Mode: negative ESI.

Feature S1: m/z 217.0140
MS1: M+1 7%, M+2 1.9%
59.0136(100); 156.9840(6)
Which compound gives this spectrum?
Small ions: 59.0136 C2H3O2-. Formula candidates: C3H11N2O5P2- (81% of fragment height). RT = 4.4 min

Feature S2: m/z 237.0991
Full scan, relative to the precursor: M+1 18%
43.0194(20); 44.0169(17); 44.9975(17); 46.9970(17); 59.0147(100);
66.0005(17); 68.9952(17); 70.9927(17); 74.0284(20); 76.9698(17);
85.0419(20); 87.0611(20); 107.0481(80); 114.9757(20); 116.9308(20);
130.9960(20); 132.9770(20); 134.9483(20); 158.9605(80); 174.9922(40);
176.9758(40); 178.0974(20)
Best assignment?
Small ions: 85.0419 C3H5N2O-, 59.0147 C2H3O2-, 43.0194 C2H3O-. RT = 4.4 min

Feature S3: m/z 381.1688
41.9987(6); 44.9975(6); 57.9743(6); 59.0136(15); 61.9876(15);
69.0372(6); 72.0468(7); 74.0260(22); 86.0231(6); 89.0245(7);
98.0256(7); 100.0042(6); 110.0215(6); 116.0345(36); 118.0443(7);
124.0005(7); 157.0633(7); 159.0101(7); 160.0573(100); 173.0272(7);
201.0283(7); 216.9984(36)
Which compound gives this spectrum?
Small ions: 100.0042 C3H2NO3-, 89.0245 C3H5O3-, 74.0260 C2H4NO2-, 72.0468 C3H6NO-, 59.0136 C2H3O2-. RT = 4.4 min

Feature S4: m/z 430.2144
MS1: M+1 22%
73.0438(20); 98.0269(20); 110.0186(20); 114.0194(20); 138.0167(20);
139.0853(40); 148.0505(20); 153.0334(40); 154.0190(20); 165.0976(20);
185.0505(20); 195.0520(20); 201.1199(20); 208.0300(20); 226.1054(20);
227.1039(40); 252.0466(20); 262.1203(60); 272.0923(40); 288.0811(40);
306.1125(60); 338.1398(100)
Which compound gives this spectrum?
Small ions: 114.0194 C4H4NO3-, 98.0269 C4H4NO2-. RT = 4.4 min

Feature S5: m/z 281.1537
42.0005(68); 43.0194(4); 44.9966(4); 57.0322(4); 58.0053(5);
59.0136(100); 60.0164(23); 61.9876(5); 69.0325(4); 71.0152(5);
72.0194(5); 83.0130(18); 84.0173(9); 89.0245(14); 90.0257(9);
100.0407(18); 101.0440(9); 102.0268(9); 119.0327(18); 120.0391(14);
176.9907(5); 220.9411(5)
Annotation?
Small ions: 89.0245 C3H5O3-, 59.0136 C2H3O2-. The spectrum may be mixed. RT = 4.4 min

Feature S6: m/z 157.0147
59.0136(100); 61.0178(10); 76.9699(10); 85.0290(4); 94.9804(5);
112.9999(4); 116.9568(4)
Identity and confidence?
Ion formula probably C6H5O5-. The spectrum may be mixed. RT = 4.4 min.
Peaks: 59.0136 C2H3O2- (loss of C4H2O3); 85.0290 C4H5O2- (loss of C2O3)

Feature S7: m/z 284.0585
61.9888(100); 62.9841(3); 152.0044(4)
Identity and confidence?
Formula candidates: C12H14NO5S- (84% of fragment height). RT = 4.4 min

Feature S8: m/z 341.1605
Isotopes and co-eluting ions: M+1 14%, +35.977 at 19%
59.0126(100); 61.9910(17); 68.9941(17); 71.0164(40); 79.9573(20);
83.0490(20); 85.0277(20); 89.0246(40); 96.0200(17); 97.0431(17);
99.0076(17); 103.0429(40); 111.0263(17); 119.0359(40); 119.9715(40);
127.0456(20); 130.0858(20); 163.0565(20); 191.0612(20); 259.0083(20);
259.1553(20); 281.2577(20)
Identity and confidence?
Small ions: 97.0431 C4H5N2O-, 89.0246 C3H5O3-. RT = 4.4 min

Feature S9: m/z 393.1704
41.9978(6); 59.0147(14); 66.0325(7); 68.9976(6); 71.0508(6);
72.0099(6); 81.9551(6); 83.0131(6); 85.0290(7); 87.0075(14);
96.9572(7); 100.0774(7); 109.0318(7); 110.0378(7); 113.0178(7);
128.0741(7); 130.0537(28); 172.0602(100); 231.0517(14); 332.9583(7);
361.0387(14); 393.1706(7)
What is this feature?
Small ions: 128.0741 C6H10NO2-, 72.0099 C2H2NO2-, 59.0147 C2H3O2-. RT = 4.4 min

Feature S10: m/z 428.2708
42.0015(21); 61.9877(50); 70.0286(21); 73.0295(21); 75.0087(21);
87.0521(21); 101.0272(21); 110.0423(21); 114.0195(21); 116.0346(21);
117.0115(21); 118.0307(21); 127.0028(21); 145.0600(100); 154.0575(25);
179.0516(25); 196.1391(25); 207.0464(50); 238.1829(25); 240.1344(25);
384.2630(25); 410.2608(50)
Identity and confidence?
Small ions: 116.0346 C4H6NO3-, 114.0195 C4H4NO3-, 75.0087 C2H3O3-, 73.0295 C3H5O2-. RT = 4.5 min

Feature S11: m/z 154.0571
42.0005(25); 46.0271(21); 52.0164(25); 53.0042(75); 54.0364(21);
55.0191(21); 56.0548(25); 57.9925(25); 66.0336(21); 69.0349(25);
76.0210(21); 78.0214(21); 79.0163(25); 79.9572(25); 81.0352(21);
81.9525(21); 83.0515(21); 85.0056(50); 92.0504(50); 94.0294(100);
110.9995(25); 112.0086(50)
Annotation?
No annotation. RT = 4.5 min

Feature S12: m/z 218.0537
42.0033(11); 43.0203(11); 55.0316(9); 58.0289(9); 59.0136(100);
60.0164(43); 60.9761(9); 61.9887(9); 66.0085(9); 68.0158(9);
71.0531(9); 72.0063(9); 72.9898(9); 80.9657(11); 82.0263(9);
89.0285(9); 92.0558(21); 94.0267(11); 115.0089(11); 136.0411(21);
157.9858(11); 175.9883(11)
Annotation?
Small ions: 59.0136 C2H3O2-, 58.0289 C2H4NO-. RT = 4.5 min

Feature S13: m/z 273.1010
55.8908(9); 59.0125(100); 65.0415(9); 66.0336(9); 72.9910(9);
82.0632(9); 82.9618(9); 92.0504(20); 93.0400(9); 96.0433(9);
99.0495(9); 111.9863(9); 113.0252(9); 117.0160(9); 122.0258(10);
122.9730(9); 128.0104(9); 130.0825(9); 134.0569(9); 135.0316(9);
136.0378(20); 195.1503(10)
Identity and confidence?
Small ions: 65.0415 C5H5-. Formula candidates: C10H17N4O3S- (87% of fragment height). RT = 4.5 min

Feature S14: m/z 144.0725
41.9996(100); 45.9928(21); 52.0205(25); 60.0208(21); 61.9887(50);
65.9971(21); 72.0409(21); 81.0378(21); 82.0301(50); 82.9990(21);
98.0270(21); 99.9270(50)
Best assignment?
No confident match or formula. RT = 4.5 min

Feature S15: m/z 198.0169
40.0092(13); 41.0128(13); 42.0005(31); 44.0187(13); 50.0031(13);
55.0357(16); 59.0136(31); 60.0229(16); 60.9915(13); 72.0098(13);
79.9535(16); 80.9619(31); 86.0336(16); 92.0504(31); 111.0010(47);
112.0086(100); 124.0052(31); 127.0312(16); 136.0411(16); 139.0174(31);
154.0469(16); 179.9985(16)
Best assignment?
Small ions: 72.0098 C2H2NO2-, 59.0136 C2H3O2-. RT = 4.5 min

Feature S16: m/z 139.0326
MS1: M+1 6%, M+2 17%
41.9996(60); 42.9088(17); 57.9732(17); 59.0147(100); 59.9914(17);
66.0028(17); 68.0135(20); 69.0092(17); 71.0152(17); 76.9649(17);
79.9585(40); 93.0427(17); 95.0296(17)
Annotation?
No annotation. RT = 4.5 min

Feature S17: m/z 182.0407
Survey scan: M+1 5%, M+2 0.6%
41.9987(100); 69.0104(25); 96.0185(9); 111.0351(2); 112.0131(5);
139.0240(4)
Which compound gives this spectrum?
Small ions: 69.0104 C2HN2O-. Formula candidates: C5H13NO2PS- (94% of fragment height). RT = 4.5 min

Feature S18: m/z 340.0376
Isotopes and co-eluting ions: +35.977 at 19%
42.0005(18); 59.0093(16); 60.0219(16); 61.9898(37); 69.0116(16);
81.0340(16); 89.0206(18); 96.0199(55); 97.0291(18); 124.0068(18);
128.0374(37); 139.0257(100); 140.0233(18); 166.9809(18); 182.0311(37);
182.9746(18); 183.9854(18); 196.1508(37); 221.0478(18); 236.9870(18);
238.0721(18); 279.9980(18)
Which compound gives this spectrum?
Small ions: 96.0199 C3H2N3O-, 69.0116 C2HN2O-. RT = 4.5 min

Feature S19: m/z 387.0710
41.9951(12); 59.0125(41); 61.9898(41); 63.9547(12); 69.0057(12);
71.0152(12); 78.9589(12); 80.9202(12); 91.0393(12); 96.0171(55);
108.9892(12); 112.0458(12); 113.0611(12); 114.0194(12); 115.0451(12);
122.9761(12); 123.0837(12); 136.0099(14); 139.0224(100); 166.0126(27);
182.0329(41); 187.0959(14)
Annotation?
Small ions: 123.0837 C8H11O-, 114.0194 C4H4NO3-, 91.0393 C3H7O3-, 71.0152 C3H3O2-. RT = 4.5 min

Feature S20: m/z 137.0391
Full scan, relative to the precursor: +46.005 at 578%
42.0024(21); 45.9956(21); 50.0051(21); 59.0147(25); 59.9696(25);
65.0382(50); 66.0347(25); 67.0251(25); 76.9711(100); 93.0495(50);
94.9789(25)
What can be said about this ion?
Losses from the precursor: CO2 to 93.0495. Small ions: 59.0147 C2H3O2-. RT = 4.5 min

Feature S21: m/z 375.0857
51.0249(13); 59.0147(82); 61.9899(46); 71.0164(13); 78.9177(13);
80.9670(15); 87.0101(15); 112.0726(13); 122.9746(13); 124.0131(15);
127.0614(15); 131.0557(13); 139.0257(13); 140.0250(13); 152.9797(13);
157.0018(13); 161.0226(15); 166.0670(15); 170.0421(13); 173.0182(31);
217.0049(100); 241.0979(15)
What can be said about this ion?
Small ions: 87.0101 C3H3O3-, 59.0147 C2H3O2-, 51.0249 C4H3-. Formula candidates: C14H19N2O8S- (88% of fragment height). RT = 4.6 min

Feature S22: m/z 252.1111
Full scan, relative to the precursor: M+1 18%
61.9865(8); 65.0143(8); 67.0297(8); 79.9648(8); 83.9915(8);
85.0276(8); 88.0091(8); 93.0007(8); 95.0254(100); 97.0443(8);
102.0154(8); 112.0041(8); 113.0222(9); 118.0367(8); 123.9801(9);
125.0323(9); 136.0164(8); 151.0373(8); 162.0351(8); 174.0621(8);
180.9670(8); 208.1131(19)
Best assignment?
Small ions: 67.0297 C3H3N2-. RT = 4.6 min

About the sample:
Sample origin: Haliotis discus hannai
Acquired on: ABI Sciex 5600 TripleTOF
Preparation in this study: Hepatopancreas of three pooled abalones ground in liquid nitrogen, extracted with methanol:acetonitrile:water 2:2:1, dried and reconstituted; HILIC UHPLC (BEH Amide) on TripleTOF 6600, positive and negative mode.
Sample: method: negative ion mode, HILIC; treatment: 31 °C acute heat for 3 hours; material: hepatopancreas; acclimation: 30 °C for 62 days; chromatography: HILIC; Acquity UPLC BEH Amide (100 x 2.1mm, 1.7µm)
Title: Metabolomics Adaptation of Juvenile Pacific Abalone Haliotis discus hannai to Heat Stress
Accession: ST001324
